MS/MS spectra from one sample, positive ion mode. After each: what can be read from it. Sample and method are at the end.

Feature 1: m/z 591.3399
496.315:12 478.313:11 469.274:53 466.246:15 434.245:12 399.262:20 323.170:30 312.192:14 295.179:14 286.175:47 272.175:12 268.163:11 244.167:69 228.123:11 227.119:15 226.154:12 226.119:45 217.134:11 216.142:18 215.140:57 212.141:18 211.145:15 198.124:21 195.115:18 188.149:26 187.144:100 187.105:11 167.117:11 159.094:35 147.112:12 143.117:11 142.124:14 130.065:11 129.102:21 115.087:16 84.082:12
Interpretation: Low-mass fragments fit 147.112 C6H15N2O2+, 115.087 C5H11N2O+, 84.082 C5H10N+. No formula scored well. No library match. RT = 239 s

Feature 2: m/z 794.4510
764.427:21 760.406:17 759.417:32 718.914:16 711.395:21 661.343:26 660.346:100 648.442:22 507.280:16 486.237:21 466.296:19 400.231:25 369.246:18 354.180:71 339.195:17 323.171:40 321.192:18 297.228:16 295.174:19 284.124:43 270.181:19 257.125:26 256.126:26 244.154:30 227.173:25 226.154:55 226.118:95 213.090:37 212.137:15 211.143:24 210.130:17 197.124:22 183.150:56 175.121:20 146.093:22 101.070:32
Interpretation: Precursor loses H2O + NH3 to 759.417. Low-mass fragments fit 101.070 C4H9N2O+. No formula scored well. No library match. RT = 247 s

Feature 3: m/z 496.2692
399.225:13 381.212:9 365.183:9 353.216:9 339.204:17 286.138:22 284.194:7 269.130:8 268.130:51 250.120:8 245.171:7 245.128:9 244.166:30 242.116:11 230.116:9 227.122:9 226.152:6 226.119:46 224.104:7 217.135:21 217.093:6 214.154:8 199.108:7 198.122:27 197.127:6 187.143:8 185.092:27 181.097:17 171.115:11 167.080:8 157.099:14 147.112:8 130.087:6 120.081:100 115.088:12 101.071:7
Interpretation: Low-mass fragments fit 115.088 C5H11N2O+, 101.071 C4H9N2O+. No formula scored well. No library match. RT = 242 s

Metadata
Species: Homo sapiens
Instrument: maXis
Run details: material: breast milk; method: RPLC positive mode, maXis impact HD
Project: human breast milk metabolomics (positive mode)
